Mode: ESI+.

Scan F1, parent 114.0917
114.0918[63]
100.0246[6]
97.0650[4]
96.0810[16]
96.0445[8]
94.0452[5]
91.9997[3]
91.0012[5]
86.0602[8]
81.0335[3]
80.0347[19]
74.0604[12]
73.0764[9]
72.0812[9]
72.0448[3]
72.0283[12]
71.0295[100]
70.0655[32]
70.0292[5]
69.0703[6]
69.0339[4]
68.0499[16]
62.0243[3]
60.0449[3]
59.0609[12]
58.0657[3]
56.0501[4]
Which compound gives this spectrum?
Likely formula C6H11NO ([M+H]+, ion C6H12NO+). Observed at 3.8 min.

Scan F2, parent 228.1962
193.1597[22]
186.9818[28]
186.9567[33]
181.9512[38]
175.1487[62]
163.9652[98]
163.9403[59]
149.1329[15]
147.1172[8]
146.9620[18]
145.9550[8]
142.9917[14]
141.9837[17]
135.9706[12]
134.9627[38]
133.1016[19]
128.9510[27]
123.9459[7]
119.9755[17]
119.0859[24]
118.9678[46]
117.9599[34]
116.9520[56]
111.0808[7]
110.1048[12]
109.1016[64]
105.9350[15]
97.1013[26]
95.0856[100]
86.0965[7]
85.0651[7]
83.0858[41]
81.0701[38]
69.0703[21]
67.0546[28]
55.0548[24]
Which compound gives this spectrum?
The ion is C13H26NO2+. Some main peaks are unassigned, so the spectrum may be mixed. Observed at 4.1 min.

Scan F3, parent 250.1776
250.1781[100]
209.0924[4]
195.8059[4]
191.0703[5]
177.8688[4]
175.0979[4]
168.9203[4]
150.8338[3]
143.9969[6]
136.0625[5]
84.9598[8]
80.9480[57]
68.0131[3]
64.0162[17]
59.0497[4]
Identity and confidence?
The ion is C13H25NNaO2+. Another ion of the same compound would help confirm this. Observed at 4.1 min.

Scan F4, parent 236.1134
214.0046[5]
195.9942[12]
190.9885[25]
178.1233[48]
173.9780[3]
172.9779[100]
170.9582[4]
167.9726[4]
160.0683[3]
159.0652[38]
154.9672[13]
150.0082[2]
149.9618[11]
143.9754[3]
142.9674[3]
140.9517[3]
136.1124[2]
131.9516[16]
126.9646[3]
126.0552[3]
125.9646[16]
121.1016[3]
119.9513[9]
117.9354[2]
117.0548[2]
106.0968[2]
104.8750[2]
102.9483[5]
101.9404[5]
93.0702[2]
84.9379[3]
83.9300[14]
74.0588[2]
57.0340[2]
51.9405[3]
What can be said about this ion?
The ion is C9H18NO6+. Some main peaks are unassigned, so the spectrum may be mixed. Observed at 4.1 min.

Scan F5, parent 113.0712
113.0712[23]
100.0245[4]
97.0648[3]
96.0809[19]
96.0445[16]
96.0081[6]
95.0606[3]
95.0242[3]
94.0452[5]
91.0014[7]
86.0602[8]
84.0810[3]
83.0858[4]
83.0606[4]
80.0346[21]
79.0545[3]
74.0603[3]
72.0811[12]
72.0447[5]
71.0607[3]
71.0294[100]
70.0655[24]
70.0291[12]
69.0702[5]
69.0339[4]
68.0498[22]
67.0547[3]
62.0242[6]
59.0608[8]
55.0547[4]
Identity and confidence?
Best ion formula, uncertain: C5H9N2O+. Some main peaks are unassigned, so the spectrum may be mixed. Observed at 4.2 min.

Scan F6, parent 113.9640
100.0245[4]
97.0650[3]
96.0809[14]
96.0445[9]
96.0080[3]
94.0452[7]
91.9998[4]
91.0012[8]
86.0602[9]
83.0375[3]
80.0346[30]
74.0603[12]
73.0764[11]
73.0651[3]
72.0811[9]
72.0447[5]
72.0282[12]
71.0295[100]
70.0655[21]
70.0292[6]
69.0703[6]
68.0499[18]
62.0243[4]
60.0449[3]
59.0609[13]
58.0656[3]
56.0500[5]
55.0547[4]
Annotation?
Unknown. Observed at 4.5 min.

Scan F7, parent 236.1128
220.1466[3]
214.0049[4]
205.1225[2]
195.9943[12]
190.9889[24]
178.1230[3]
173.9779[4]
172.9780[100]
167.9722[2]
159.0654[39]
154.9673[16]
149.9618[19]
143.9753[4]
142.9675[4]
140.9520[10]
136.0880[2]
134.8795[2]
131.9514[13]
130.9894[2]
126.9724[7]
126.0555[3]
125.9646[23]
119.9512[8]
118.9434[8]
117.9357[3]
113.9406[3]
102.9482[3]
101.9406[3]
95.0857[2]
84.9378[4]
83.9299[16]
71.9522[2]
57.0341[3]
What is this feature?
The ion is C9H18NO6+. Some main peaks are unassigned, so the spectrum may be mixed. Observed at 4.5 min.

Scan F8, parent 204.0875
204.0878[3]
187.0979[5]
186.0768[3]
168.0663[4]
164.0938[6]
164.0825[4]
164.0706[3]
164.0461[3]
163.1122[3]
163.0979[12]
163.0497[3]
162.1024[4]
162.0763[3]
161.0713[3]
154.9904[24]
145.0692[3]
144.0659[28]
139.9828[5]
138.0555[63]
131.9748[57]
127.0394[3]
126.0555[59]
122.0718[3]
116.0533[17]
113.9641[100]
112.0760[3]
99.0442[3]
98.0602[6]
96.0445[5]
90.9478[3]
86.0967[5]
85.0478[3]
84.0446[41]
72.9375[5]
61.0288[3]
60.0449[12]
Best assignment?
The ion is C8H14NO5+. Observed at 4.7 min.

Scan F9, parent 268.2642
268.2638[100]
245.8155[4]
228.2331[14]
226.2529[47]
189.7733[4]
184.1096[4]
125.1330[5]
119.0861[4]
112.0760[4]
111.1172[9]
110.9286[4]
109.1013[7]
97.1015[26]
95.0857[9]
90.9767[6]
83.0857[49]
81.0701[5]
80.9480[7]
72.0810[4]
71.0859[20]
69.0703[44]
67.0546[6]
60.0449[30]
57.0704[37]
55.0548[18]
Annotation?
Likely formula C17H33NO ([M+H]+, ion C17H34NO+). Observed at 4.9 min.
Annotated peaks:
  268.2638 = precursor
  228.2331 = C14H30NO+ loss of C3H4
  226.2529 = C15H32N+ loss of C2H2O
  125.1330 = C9H17+
  119.0861 = C9H11+
  112.0760 = C6H10NO+
  111.1172 = C8H15+
  109.1013 = C8H13+
  97.1015 = C7H13+
  95.0857 = C7H11+
  83.0857 = C6H11+
  81.0701 = C6H9+
  72.0810 = C4H10N+
  71.0859 = C5H11+
  69.0703 = C5H9+
  67.0546 = C5H7+
  60.0449 = C2H6NO+
  57.0704 = C4H9+
  55.0548 = C4H7+
Chance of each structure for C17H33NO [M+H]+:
  N-[(E)-pentadec-2-enyl]acetamide, CCCCCCCCCCCCC=CCNC(C)=O, p=0.26
  none of these, p=0.74

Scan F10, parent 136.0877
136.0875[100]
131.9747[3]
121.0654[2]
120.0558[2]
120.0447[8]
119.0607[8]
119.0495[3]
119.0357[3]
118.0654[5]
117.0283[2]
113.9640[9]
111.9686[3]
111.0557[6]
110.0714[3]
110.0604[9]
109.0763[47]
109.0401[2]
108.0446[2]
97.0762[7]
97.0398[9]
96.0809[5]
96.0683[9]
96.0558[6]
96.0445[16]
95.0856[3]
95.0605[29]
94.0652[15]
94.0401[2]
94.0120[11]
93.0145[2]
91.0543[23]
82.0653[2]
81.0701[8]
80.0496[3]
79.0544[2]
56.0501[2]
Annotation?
Best ion formula, uncertain: C7H10N3+. Observed at 5.2 min.
Annotated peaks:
  136.0875 = precursor
  120.0558 = C6H6N3+ loss of CH4
  119.0607 = C7H7N2+ loss of NH3
  110.0714 = C5H8N3+ loss of C2H2
  109.0763 = C6H9N2+ loss of HCN
  97.0762 = C5H9N2+ loss of C2HN
  96.0809 = C6H10N+ loss of CN2
  96.0558 = C4H6N3+ loss of C3H4
  95.0605 = C5H7N2+ loss of C2H3N
  94.0652 = C6H8N+ loss of CH2N2
  82.0653 = C5H8N+ loss of C2H2N2
  81.0701 = C6H9+ loss of CHN3
  80.0496 = C5H6N+ loss of C2H4N2

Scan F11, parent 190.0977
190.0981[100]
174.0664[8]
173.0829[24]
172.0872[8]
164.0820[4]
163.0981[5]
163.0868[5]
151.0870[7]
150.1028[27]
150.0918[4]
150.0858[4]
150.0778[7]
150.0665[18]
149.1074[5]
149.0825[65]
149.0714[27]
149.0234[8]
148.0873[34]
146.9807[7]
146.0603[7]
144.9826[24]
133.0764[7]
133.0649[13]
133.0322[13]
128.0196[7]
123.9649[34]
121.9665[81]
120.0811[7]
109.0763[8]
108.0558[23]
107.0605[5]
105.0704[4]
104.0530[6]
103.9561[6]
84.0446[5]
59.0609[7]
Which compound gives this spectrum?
Best ion formula, uncertain: C10H12N3O+. The call may need more than this one scan. Observed at 5.3 min.

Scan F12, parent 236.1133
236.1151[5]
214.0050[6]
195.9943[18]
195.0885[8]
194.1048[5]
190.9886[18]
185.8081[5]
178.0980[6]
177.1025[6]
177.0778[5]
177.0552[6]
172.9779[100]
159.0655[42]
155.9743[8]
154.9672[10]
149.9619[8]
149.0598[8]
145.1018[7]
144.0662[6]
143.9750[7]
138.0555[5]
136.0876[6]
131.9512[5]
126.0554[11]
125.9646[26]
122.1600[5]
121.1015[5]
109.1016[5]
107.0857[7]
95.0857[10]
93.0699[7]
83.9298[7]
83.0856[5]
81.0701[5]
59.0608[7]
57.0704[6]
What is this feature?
The ion is C9H18NO6+. A better scan would help confirm this. Some main peaks are unassigned, so the spectrum may be mixed. Observed at 5.3 min.

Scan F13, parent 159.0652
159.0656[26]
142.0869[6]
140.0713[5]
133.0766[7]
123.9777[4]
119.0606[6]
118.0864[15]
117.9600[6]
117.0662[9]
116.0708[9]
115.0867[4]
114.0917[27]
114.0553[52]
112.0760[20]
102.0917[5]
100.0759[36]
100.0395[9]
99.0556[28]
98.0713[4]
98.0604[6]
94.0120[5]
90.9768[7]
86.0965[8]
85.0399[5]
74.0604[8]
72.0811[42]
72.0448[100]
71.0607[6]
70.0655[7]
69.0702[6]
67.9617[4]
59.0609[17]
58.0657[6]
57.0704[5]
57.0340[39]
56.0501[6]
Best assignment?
Best ion formula, uncertain: C7H11O4+. Observed at 5.4 min.

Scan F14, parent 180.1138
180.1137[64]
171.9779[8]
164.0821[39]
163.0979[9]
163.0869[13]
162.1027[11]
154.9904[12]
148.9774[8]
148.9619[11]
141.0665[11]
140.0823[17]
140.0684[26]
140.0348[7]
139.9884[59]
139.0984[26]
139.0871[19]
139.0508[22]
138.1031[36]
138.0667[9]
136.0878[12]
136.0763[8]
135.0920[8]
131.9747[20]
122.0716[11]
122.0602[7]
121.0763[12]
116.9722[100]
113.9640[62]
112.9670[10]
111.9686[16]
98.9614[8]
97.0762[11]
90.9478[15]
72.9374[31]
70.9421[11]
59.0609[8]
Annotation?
Best ion formula, uncertain: C9H14N3O+. Another ion of the same compound would help confirm this. Some main peaks are unassigned, so the spectrum may be mixed. Observed at 5.5 min.

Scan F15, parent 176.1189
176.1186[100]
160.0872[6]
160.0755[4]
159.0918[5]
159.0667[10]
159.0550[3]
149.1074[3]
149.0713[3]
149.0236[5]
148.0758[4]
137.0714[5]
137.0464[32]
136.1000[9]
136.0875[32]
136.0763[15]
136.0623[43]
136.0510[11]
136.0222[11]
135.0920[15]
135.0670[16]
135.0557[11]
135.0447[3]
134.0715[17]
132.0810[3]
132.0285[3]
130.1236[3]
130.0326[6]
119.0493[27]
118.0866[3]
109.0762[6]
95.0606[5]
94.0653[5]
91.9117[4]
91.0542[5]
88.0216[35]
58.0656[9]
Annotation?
Best ion formula, uncertain: C10H14N3+. The call may need more than this one scan. Observed at 5.5 min.

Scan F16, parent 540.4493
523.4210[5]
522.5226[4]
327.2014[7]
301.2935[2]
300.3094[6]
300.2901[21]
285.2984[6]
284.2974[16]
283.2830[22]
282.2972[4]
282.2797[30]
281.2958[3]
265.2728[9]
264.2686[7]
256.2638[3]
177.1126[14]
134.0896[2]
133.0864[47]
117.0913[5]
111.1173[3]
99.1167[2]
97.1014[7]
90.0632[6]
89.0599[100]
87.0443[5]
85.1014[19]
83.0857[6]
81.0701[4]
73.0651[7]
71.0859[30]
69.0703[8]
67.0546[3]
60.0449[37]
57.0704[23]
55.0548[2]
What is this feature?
Best ion formula, uncertain: C28H62NO8+. Observed at 5.7 min.
Annotated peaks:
  523.4210 = C28H59O8+ loss of NH3
  327.2014 = C14H31O8+
  282.2797 = C18H36NO+
  264.2686 = C18H34N+
  117.0913 = C6H13O2+
  97.1014 = C7H13+
  87.0443 = C4H7O2+
  85.1014 = C6H13+
  83.0857 = C6H11+
  81.0701 = C6H9+
  73.0651 = C4H9O+
  71.0859 = C5H11+
  69.0703 = C5H9+
  57.0704 = C4H9+

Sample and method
Acquired on: Q-Exactive
Study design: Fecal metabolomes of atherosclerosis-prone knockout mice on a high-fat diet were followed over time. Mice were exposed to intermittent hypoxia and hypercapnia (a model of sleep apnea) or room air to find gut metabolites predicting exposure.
Sample metadata: run type: blank
Study: assorted dataset
Tags: hypoxia atherosclerosis sleep apnea
MassIVE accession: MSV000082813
